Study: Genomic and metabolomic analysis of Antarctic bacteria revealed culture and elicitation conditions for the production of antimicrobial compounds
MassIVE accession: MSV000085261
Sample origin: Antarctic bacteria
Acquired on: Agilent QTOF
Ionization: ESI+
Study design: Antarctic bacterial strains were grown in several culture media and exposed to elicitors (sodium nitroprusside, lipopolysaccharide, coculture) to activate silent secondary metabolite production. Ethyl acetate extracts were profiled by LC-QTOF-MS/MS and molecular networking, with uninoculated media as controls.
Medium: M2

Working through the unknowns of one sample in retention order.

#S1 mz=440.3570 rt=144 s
57.070:100 "C4H9+"
55.054:23 "C4H7+"
71.083:19
89.058:17 "C4H9O2+"
55.017:10 "C3H3O+"
94.037:8
167.068:7 "C9H11O3+"
85.102:5 "C6H13+"
350.080:5
264.166:5
ID: C22H50NO7+; most likely C22H46O7 as [M+NH4]+. No structure assigned. Likely class: Organooxygen compounds. Estimated probability 0.81.
Possible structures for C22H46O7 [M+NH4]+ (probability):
  CCCCCCCCCCOCCOCCOCCOCCOCCOCCO: 50%
  not listed: 50%

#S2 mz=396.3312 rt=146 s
57.069:100 "C4H9+"
69.033:19 "C4H5O+"
170.062:16
55.053:14 "C4H7+"
95.085:13 "C7H11+"
135.077:13
118.057:12
167.066:12
77.035:12
180.076:12
ID: C20H46NO6+; most likely C20H42O6 as [M+NH4]+. No structure assigned. Likely class: Organooxygen compounds. A better scan would help confirm this. Estimated probability 0.71.

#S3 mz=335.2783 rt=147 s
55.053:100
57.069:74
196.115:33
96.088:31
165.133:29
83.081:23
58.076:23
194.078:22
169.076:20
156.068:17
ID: Ion formula C18H39O5+; adduct and structure open. A better scan would help confirm this. Some main peaks are unassigned, so the spectrum may be mixed.

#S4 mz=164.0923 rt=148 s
66.019:100
54.020:30
51.023:26 "C4H3+"
66.048:21
65.014:20 "C3HN2+ loss of C4H9N3"
55.056:18
94.041:15 "C4H4N3+ loss of C3H6N2"
67.030:15 "C3H3N2+ loss of C4H7N3"
61.006:14
77.040:12
ID: Ion formula C7H10N5+; adduct and structure open. Estimated probability 0.99.

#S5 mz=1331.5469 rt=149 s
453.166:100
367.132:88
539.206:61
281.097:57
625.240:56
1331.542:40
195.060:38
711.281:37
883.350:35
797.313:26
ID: C60H92NaO31+; most likely C60H92O31 as [M+Na]+. No structure assigned. Estimated probability 0.70.

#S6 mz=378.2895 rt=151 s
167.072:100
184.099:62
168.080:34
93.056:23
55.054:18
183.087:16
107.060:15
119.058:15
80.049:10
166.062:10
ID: Low-mass fragments fit 55.054 C4H7+.

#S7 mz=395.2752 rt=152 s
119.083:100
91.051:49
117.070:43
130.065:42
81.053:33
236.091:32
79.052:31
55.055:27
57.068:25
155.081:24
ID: Best ion formula, uncertain: C23H39O5+. A better scan would help confirm this. Some main peaks are unassigned, so the spectrum may be mixed.

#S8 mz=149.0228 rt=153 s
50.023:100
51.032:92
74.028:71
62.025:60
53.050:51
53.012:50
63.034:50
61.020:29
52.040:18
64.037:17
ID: Best ion formula, uncertain: C8H5O3+. Some main peaks are unassigned, so the spectrum may be mixed.

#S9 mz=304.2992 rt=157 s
91.054:100 "C7H7+"
58.065:33 "C3H8N+"
65.037:32 "C5H5+"
92.056:12
55.053:5 "C4H7+"
57.070:4
66.040:4
55.017:4
109.061:3
107.051:3
ID: [M]+ of C21H38N; probably Benzododecinium, CCCCCCCCCCCC[N+](C)(C)Cc1ccccc1 or a near isomer. Likely class: Benzene and substituted derivatives. Estimated probability 0.88.
Possible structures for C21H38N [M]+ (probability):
  Benzododecinium, CCCCCCCCCCCC[N+](C)(C)Cc1ccccc1: 88%
  not listed: 12%

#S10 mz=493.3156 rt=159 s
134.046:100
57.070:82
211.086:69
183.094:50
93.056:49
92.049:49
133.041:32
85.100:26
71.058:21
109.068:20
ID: Low-mass fragments fit 85.100 C6H13+, 57.070 C4H9+.

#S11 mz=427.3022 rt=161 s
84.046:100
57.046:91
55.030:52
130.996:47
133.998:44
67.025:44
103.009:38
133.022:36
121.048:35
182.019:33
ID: Low-mass fragments fit 57.046 C2H5N2+, 55.030 C2H3N2+.

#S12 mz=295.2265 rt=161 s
55.054:100 "C4H7+"
91.055:36 "C7H7+"
79.054:29 "C6H7+"
77.038:26 "C6H5+"
67.054:22 "C5H7+"
65.039:13 "C5H5+"
127.058:12
95.047:10
69.068:10
56.059:9
ID: C18H31O3+; most likely C18H30O3 as [M+H]+. No structure assigned. Estimated probability 0.84.

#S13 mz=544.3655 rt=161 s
221.106:100
247.123:67
137.096:58 "C9H13O+"
235.120:35
123.075:30
251.162:28 "C15H23O3+"
135.079:28 "C9H11O+"
83.086:28 "C6H11+"
81.069:27 "C6H9+"
263.150:25 "C12H23O6+"
ID: Best ion formula, uncertain: C25H54NO11+. This spectrum alone may not be enough to confirm it. Estimated probability 0.55.

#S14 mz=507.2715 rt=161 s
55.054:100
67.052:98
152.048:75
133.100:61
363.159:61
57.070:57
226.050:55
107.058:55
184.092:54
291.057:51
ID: Low-mass fragments fit 57.070 C4H9+, 55.054 C4H7+.

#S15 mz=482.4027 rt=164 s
57.068:100 "C4H9+"
91.053:79 "C7H7+"
133.096:34
55.054:32 "C4H7+"
89.059:28
105.070:28 "C8H9+"
104.060:26
106.073:25
69.066:24
70.066:21
ID: Ion formula C25H56NO7+; adduct and structure open. Likely class: Organooxygen compounds. A better scan would help confirm this. Estimated probability 0.92.

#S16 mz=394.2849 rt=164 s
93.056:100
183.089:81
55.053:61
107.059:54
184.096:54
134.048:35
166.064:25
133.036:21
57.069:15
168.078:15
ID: Low-mass fragments fit 57.069 C4H9+, 55.053 C4H7+.

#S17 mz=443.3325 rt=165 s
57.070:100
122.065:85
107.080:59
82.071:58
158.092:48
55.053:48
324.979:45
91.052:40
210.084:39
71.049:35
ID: Low-mass fragments fit 57.070 C4H9+, 55.053 C4H7+.

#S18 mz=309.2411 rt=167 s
55.053:100 "C4H7+"
79.053:44 "C6H7+"
77.040:29
72.043:26
59.048:22 "C3H7O+"
129.054:16 "C6H9O3+"
198.132:14
91.054:13 "C7H7+"
53.040:13 "C4H5+"
69.068:12 "C5H9+"
ID: Best ion formula, uncertain: C19H33O3+. Estimated probability 0.63.

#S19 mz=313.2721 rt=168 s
57.070:100 "C4H9+"
57.032:97 "C3H5O+"
55.054:86 "C4H7+"
144.880:41
118.055:35
89.040:29
231.950:26
67.054:25 "C5H7+"
143.066:22
55.021:19
ID: Best ion formula, uncertain: C19H37O3+. Estimated probability 0.83.

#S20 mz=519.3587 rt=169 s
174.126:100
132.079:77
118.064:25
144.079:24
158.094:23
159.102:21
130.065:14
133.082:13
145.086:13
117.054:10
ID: Low-mass fragments fit 130.065 C9H8N+, 117.054 C5H9O3+.

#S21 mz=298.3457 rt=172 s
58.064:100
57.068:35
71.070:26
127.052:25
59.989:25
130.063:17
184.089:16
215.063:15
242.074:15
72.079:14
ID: Best ion formula, uncertain: C20H44N+. Some main peaks are unassigned, so the spectrum may be mixed.

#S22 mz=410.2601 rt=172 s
93.057:100
55.054:96 "C4H7+"
184.099:79
167.071:58
107.062:44 "C6H7N2+"
168.079:40 "C12H10N+"
200.052:37 "C12H10NS+"
92.049:33 "C6H6N+"
194.086:31
169.083:30
ID: Best ion formula, uncertain: C25H36N3S+. Estimated probability 0.78.

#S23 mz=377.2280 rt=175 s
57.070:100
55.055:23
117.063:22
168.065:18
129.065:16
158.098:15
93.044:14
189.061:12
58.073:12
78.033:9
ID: Low-mass fragments fit 57.070 C4H9+, 55.055 C4H7+.

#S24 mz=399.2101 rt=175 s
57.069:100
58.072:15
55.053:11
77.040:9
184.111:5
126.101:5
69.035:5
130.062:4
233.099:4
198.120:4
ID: Low-mass fragments fit 57.069 C4H9+, 55.053 C4H7+.

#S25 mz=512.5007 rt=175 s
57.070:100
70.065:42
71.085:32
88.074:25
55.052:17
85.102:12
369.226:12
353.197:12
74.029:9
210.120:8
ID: Candidate ion formulas, none certain: C32H66NO3+ 0.73. If C32H66NO3+: fragment formulas: 88.074 C4H10NO+, 85.102 C6H13+, 71.085 C5H11+, 70.065 C4H8N+, 57.070 C4H9+, 55.052 C4H7+.

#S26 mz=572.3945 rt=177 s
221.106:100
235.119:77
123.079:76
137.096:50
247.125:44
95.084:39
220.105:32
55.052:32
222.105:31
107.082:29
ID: Unassigned.

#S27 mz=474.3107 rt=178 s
57.070:100 "C4H9+"
156.019:21
77.037:20 "C6H5+"
250.058:13
174.031:10 "C6H9NO3P+"
91.054:7 "C7H7+"
95.047:7
251.060:5
55.054:5 "C4H7+"
105.068:5 "C8H9+"
ID: Best ion formula, uncertain: C28H45NO3P+. Likely class: Benzene and substituted derivatives. Estimated probability 0.79.

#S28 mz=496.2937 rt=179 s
57.069:100 "C4H9+"
70.066:21 "C4H8N+"
71.086:20 "C5H11+"
88.074:15
55.054:8 "C4H7+"
95.082:5
197.066:4
85.098:4
91.056:3
245.111:3
ID: Best ion formula, uncertain: C28H44NNaO3P+. Another ion of the same compound would help confirm this. Estimated probability 0.78.

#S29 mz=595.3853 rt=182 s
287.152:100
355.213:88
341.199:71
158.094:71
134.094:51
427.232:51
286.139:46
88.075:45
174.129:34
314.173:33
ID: Low-mass fragments fit 88.075 C4H10NO+.

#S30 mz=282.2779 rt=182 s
55.054:100 "C4H7+"
65.036:26
69.070:17 "C5H9+"
105.067:16
57.031:15
55.015:15
274.039:12
91.051:12
77.037:12 "C6H5+"
57.056:11
ID: Ion formula C18H36NO+; adduct and structure open. A better scan would help confirm this. Estimated probability 0.97.

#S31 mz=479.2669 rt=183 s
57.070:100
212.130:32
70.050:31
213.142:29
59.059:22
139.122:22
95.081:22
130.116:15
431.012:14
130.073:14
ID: Best ion formula, uncertain: C28H41NaO3P+. Another ion of the same compound would help confirm this. Some main peaks are unassigned, so the spectrum may be mixed.

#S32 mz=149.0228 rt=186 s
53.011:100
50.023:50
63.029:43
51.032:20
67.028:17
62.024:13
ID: Best ion formula, uncertain: C8H5O3+. Some main peaks are unassigned, so the spectrum may be mixed.

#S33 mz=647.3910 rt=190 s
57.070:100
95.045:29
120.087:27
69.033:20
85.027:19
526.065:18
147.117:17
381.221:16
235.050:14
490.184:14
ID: Low-mass fragments fit 147.117 C11H15+, 57.070 C4H9+.

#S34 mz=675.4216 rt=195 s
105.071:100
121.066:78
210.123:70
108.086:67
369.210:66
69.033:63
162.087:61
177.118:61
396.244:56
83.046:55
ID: No annotation.
